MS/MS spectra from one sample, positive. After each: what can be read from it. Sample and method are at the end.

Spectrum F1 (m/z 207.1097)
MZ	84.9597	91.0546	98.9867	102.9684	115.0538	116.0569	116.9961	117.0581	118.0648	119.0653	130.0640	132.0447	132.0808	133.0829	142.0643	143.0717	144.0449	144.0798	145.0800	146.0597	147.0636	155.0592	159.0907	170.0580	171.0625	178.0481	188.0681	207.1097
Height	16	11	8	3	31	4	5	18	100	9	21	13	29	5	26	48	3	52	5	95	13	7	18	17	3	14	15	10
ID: Composition C9H16N2NaO2+; not identified further. This ion alone may not settle the call. Observed at 43 s.

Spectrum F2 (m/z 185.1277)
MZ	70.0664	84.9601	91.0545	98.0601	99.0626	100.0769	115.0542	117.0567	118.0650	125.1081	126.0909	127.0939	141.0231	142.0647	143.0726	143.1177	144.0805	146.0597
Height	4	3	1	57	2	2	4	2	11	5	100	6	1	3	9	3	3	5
label	-	-	-	C5H8NO+ loss of C4H9NO	-	-	-	-	C8H8N+ loss of CH9NO2	C7H13N2+ loss of C2H4O2	C7H12NO+ (piece *CCCN1CCCC1=O)	-	-	-	-	-	-	-
ID: Likely N-[3-(2-oxopyrrolidin-1-yl)propyl]acetamide, CC(=O)NCCCN1CCCC1=O (C9H16N2O2, [M+H]+). Likely class: Pyrrolidines. Confidence 0.76. Observed at 45 s.
Structure candidates for C9H16N2O2 [M+H]+, most likely first: N-[3-(2-oxopyrrolidin-1-yl)propyl]acetamide, CC(=O)NCCCN1CCCC1=O: 76% | none of these: 24%

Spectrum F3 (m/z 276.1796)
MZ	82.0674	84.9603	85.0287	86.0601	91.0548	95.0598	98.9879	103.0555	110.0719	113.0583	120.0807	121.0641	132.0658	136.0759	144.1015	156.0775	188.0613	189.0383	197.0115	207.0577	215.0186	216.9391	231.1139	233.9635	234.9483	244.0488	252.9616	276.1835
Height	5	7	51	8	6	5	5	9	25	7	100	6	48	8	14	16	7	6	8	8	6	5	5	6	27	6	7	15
label	-	-	C4H5O2+ loss of C9H21NO3	C4H8NO+ loss of C9H18O4	C7H7+ loss of C6H19NO5	-	-	-	-	-	C8H10N+ loss of C5H16O5	C8H9O+ loss of C5H17NO4	C5H10NO3+ loss of C8H16O2	C8H10NO+ loss of C5H16O4	C7H14NO2+ loss of C6H12O3	-	-	-	-	-	-	-	-	-	-	-	-	-
ID: Probably CAR 6:0;O, C13H25NO5, as [M+H]+. Confidence 0.73. Observed at 47 s.

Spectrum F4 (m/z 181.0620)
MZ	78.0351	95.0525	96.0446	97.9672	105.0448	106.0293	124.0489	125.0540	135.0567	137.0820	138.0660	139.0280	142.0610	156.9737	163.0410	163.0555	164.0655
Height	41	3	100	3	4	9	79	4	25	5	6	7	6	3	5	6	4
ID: Losses from the precursor: CH2O2 to 135.0567. Fragments with one fitting formula: 96.0446 C5H6NO+. No formula scored well. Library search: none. Observed at 52 s.

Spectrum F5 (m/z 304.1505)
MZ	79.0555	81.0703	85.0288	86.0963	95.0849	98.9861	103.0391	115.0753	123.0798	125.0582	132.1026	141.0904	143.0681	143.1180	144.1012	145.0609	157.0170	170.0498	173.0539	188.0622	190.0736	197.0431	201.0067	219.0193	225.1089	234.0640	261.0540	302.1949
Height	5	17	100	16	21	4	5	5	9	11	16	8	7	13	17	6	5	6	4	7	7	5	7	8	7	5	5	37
label	-	C6H9+	C4H5O2+	C5H12N+	C7H11+	-	C4H7O3+	C6H11O2+ loss of C6H11N3O4	C8H11O+ loss of C4H11N3O5	C5H7N3O+•	C6H14NO2+ loss of C6H8N2O4	C8H13O2+ loss of C4H9N3O4	-	C7H15N2O+ loss of C5H7NO5	C7H14NO2+ loss of C5H8N2O4	C5H9N2O3+ loss of C7H13NO3	-	-	-	-	-	C9H9O5+ loss of C3H13N3O	-	-	C7H17N2O6+ loss of C5H5N	-	-	-
ID: Tentative composition C12H22N3O6+. This scan alone may not settle the call. Confidence 0.72. Observed at 58 s.

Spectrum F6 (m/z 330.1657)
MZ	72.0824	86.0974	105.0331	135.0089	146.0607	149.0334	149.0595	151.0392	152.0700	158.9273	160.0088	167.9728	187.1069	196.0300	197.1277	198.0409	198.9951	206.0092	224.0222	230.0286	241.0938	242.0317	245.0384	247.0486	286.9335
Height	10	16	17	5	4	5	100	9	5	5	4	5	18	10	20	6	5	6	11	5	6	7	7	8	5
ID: Ranked ion formulas (unconfirmed): C14H24N3O6+ (score 0.13, explains 53%). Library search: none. Observed at 71 s.

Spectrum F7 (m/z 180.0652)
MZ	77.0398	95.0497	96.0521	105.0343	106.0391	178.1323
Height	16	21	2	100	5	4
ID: Composition C9H10NO3+; not identified further. This scan alone may not settle the call. Observed at 78 s.

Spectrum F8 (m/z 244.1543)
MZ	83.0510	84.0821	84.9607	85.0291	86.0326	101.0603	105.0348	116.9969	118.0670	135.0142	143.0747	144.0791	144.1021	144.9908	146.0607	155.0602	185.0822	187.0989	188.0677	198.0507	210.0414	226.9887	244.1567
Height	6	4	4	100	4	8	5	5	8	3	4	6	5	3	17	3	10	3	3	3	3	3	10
label	-	-	-	C4H5O2+ loss of C8H17NO2	-	C5H9O2+ loss of C7H13NO2	-	-	-	-	-	-	C7H14NO2+ loss of C5H8O2	-	C9H8NO+ loss of C3H14O3	-	-	-	-	-	-	-	C12H22NO4+ (precursor)
ID: Composition C12H22NO4+; not identified further. Likely class: Fatty Acyls. This scan alone may not settle the call. Confidence 0.92. Observed at 80 s.

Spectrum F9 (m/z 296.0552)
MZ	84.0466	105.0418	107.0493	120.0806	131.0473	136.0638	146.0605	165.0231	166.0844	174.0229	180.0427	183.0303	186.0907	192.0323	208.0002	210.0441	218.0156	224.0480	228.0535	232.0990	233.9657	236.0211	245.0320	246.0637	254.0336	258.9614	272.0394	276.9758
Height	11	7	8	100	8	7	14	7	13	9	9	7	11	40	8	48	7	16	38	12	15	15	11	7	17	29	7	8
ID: Probably not a sample metabolite as such: calcium adduct ion, CaC10H14N3O5+. Confidence 0.51. Observed at 81 s.

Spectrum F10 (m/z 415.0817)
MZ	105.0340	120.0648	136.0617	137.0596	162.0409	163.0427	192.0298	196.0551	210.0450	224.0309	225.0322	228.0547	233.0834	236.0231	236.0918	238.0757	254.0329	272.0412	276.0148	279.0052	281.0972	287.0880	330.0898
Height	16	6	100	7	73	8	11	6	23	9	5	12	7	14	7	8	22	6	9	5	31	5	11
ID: Fragments with one fitting formula: 120.0648 C4H10NO3+. No formula scored well. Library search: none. Observed at 84 s.

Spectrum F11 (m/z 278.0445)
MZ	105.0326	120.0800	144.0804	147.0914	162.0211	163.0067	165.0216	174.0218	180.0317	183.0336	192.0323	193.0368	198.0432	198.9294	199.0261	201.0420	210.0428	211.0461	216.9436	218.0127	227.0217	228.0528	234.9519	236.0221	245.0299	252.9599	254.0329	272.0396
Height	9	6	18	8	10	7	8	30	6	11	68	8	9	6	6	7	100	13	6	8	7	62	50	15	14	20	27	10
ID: No formula scored well. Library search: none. Observed at 86 s.

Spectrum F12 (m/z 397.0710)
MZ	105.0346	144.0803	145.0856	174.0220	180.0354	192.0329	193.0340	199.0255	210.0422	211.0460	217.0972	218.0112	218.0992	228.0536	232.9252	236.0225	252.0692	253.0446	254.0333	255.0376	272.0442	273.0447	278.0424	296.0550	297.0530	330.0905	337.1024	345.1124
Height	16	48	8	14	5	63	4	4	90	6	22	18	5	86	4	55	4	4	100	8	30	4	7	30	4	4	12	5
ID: Fragments with one fitting formula: 144.0803 C10H10N+. Ranked ion formulas (unconfirmed): C16H17N2O8S+ (score 0.11, explains 94%). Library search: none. Observed at 90 s.

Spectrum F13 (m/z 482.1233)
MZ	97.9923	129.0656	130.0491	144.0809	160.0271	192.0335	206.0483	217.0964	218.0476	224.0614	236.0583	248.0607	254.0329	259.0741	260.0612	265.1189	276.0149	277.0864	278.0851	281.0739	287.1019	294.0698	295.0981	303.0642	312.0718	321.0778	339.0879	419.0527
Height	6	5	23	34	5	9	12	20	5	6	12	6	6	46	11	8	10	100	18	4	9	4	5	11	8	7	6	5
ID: Fragments with one fitting formula: 144.0809 C10H10N+, 130.0491 C5H8NO3+. No formula scored well. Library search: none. Observed at 93 s.

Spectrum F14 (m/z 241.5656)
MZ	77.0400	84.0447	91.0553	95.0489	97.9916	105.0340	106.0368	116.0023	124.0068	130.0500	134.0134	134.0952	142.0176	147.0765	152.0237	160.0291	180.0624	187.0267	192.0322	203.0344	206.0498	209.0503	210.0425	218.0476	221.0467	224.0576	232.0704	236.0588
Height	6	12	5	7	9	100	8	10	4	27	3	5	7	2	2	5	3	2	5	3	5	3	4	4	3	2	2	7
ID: No formula scored well. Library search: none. Observed at 95 s.

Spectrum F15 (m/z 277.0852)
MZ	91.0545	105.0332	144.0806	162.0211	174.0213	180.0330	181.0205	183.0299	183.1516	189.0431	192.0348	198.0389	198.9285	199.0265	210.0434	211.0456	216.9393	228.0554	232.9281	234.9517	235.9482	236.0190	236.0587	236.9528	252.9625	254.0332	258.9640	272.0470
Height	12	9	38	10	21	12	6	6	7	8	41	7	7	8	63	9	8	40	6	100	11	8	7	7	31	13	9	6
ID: Likely inorganic or metal-containing ion. This scan alone may not settle the call. Confidence 0.78. Observed at 102 s.

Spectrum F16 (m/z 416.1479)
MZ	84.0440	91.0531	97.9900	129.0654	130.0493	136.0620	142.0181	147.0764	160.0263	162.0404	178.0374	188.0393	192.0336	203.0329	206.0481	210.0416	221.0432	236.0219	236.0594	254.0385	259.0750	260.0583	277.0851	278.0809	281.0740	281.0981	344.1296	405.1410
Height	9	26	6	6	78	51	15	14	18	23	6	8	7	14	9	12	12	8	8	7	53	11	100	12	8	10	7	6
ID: Fragments with one fitting formula: 130.0493 C5H8NO3+, 129.0654 C5H9N2O2+, 84.0440 C4H6NO+. Ranked ion formulas (unconfirmed): C17H26N3O7S+ (score 0.13, explains 96%). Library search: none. Observed at 107 s.

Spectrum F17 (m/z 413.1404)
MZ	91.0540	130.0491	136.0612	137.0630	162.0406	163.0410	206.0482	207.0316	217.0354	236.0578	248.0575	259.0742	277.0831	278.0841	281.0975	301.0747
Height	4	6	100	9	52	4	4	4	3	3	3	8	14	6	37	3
label	-	C5H8NO3+	C5H6N5+ protonated adenine	-	C6H4N5O+	-	-	-	-	-	-	-	C14H9N6O+ loss of CH12O7	-	-	-
ID: Likely N6-Threonylcarbamoyladenosine, CC(O)C(NC(=O)Nc1ncnc2c1ncn2C1OC(CO)C(O)C1O)C(=O)O (C15H20N6O8, [M+H]+). Likely class: Purine nucleosides. Confidence 0.73. Observed at 117 s.
Structure candidates for C15H20N6O8 [M+H]+, most likely first: N6-Threonylcarbamoyladenosine, CC(O)C(NC(=O)Nc1ncnc2c1ncn2C1OC(CO)C(O)C1O)C(=O)O: 73% | none of these: 27%

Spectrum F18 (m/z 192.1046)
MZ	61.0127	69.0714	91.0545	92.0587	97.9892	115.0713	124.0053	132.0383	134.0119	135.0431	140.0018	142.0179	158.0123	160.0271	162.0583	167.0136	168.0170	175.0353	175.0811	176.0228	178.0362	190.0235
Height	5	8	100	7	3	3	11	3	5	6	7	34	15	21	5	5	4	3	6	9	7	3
label	-	-	C7H7+ loss of CH11NO2S	-	-	-	-	-	-	-	-	-	-	-	C6H12NO2S+ loss of C2H6	-	-	-	-	-	-	-
ID: Composition C8H18NO2S+; not identified further. This scan alone may not settle the call. Confidence 0.90. Observed at 119 s.

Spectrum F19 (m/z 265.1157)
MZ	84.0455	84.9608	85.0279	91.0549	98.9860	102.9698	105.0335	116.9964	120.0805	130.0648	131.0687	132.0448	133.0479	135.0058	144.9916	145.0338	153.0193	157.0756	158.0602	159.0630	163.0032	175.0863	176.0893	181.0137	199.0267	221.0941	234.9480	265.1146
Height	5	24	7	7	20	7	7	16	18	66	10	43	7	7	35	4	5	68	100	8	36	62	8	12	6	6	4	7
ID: Fragments with one fitting formula: 120.0805 C8H10N+, 91.0549 C7H7+, 85.0279 C4H5O2+. Often a marker: 120.0805 (phenylalanine immonium); isomers are possible. No formula scored well. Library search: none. Observed at 127 s.

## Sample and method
Species: Homo sapiens
Instrument: impact
Clinical group: type 1 diabetes
Method: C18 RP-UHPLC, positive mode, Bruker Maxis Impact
Material: Urine
Study: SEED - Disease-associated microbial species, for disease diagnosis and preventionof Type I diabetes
